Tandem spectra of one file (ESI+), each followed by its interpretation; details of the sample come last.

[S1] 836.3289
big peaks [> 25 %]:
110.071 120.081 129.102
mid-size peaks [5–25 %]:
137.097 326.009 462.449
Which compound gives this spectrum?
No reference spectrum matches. Formula: undetermined. Fragments with one fitting formula: 129.102 C6H13N2O+, 120.081 C8H10N+, 110.071 C5H8N3+. Commonly read as 120.081 (phenylalanine immonium), 110.071 (histidine immonium), though other structures fit. Observed at 16.7 min. Collision energy 50.

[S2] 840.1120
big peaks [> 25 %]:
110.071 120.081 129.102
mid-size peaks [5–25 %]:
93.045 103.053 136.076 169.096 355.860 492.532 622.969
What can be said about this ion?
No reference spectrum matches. Formula: undetermined. Fragments with one fitting formula: 136.076 C8H10NO+, 129.102 C6H13N2O+, 120.081 C8H10N+, 110.071 C5H8N3+, 93.045 C5H5N2+. Commonly read as 120.081 (phenylalanine immonium), 110.071 (histidine immonium), though other structures fit. Observed at 16.7 min. Collision energy 50.

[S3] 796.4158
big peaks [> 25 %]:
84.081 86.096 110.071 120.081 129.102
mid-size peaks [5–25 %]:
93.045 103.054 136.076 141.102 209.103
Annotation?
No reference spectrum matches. Formula: undetermined. Fragments with one fitting formula: 141.102 C7H13N2O+, 136.076 C8H10NO+, 129.102 C6H13N2O+, 120.081 C8H10N+, 110.071 C5H8N3+, 103.054 C8H7+, 93.045 C5H5N2+, 86.096 C5H12N+, 84.081 C5H10N+. Commonly read as 120.081 (phenylalanine immonium), 110.071 (histidine immonium), 86.096 (leucine or isoleucine immonium), though other structures fit. The spectrum may be mixed. Observed at 16.7 min. Collision energy 50.

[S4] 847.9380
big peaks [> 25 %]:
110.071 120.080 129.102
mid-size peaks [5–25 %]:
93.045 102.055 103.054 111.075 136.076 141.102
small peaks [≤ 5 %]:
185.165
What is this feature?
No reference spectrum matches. Formula: undetermined. Fragments with one fitting formula: 141.102 C7H13N2O+, 136.076 C8H10NO+, 129.102 C6H13N2O+, 120.080 C8H10N+, 110.071 C5H8N3+, 103.054 C8H7+, 102.055 C4H8NO2+, 93.045 C5H5N2+. Commonly read as 120.080 (phenylalanine immonium), 110.071 (histidine immonium), though other structures fit. The spectrum may be mixed. Observed at 16.7 min. Collision energy 50.

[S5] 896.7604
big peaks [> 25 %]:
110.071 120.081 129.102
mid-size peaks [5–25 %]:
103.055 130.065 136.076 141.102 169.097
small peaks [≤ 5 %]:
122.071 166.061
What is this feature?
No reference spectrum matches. Formula: undetermined. Fragments with one fitting formula: 169.097 C8H13N2O2+, 141.102 C7H13N2O+, 136.076 C8H10NO+, 130.065 C9H8N+, 129.102 C6H13N2O+, 120.081 C8H10N+, 110.071 C5H8N3+, 103.055 C8H7+. Commonly read as 120.081 (phenylalanine immonium), 110.071 (histidine immonium), though other structures fit. The spectrum may be mixed. Observed at 16.7 min. Collision energy 50.

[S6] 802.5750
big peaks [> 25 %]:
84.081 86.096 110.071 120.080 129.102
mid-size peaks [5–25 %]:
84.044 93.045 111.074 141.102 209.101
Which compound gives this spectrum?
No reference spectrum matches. Formula: undetermined. Fragments with one fitting formula: 141.102 C7H13N2O+, 129.102 C6H13N2O+, 120.080 C8H10N+, 110.071 C5H8N3+, 86.096 C5H12N+, 84.081 C5H10N+, 84.044 C4H6NO+. Commonly read as 120.080 (phenylalanine immonium), 110.071 (histidine immonium), 86.096 (leucine or isoleucine immonium), though other structures fit. The spectrum may be mixed. Observed at 16.7 min. Collision energy 50.

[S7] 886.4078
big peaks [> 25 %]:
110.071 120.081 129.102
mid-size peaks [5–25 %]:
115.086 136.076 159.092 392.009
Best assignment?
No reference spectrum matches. Formula: undetermined. Fragments with one fitting formula: 136.076 C8H10NO+, 129.102 C6H13N2O+, 120.081 C8H10N+, 115.086 C5H11N2O+, 110.071 C5H8N3+. Commonly read as 136.076 (tyrosine immonium), 120.081 (phenylalanine immonium), 110.071 (histidine immonium), though other structures fit. The spectrum may be mixed. Observed at 16.7 min. Collision energy 50.

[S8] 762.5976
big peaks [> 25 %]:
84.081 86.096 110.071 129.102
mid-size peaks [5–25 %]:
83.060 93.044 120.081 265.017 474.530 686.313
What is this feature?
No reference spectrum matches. Formula: undetermined. Fragments with one fitting formula: 129.102 C6H13N2O+, 120.081 C8H10N+, 110.071 C5H8N3+, 93.044 C5H5N2+, 86.096 C5H12N+, 84.081 C5H10N+, 83.060 C4H7N2+. Commonly read as 120.081 (phenylalanine immonium), 110.071 (histidine immonium), 86.096 (leucine or isoleucine immonium), though other structures fit. Observed at 16.7 min. Collision energy 50.

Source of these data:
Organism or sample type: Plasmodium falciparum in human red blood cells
Acquired on: Thermo Orbitrap Exploris 240
Dose: 41 µM
Health: infected
Material: red blood cells
Strain: PfD7-GFP
Time: 8 h
Sample: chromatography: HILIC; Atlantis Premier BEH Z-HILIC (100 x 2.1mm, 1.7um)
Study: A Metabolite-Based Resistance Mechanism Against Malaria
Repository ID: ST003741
